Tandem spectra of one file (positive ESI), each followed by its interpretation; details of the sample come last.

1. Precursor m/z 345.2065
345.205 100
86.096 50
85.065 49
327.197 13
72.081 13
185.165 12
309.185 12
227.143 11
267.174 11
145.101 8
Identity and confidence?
Losses from the precursor: H2O to 327.197, 2 H2O to 309.185. Small ions: 86.096 C5H12N+, 85.065 C5H9O+, 72.081 C4H10N+. Often a marker: 86.096 (leucine or isoleucine immonium); isomers are possible. No formula scored well. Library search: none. Retention 2.9 min.

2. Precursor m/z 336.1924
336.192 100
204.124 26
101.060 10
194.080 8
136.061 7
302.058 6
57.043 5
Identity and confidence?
Best ion formula, uncertain: C17H26N3O4+. This scan alone may not settle the call. Retention 2.9 min.

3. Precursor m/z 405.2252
405.225 100 C21H34NaO6+ (precursor)
387.214 12 C21H32NaO5+ (H2O lost)
388.220 1
What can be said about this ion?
Ion C21H34NaO6+, likely [M+Na]+ of C21H34O6; structure open. This scan alone may not settle the call. Retention 2.9 min.
Possible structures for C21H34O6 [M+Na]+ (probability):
- Sarcostin, CC(O)C1(O)CCC2(O)C3(O)CC=C4CC(O)CCC4(C)C3CC(O)C12C 14%
- CC(O)C1(O)CCC2(O)C3CC=C4CC(O)CCC4(C)C3C(O)C2(O)C1C 3%
- other 83%

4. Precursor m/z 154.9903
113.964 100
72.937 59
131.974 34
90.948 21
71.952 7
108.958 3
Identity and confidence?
Reads as inorganic or metal-containing ion. Retention 2.9 min.

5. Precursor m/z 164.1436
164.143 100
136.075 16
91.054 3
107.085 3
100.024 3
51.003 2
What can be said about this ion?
Best ion formula, uncertain: C11H18N+. Retention 2.9 min.

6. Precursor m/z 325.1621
263.162 100 C14H24NaO3+ (CH2O3 lost)
325.162 25 C15H26NaO6+ (precursor)
307.151 25 C15H24NaO5+ (H2O lost)
264.165 13
86.096 4
308.152 4
109.877 3
269.272 3
121.859 3
96.122 3
Best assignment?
The ion is C15H26NaO6+. This scan alone may not settle the call. Retention 2.9 min.

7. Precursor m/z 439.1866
323.091 100 C19H15O5+ (C5H12N2O lost)
201.054 91 C12H9O3+
72.081 84 C4H10N+
439.187 62 C24H27N2O6+ (precursor)
422.161 50 C24H24NO6+ (NH3 lost)
256.061 47 C14H10NO4+ (C10H17NO2 lost)
298.108 12 C17H16NO4+ (C7H11NO2 lost)
291.066 11 C18H11O4+ (C6H16N2O2 lost)
265.086 9 C17H13O3+ (C7H14N2O3 lost)
324.096 9
Identity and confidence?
Ion C24H27N2O6+, likely [M+H]+ of C24H26N2O6; structure open. Retention 2.9 min.

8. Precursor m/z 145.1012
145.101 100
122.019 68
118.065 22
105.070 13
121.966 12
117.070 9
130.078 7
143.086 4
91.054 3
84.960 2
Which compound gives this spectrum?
The ion is C11H13+. May be an in-source fragment. Retention 3.0 min.

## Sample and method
Species: Rattus
Instrument: Q Exactive
Preparation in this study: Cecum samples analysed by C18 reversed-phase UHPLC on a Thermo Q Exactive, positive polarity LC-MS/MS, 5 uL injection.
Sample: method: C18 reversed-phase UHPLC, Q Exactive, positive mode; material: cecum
Project: SEED - Rat Cecum
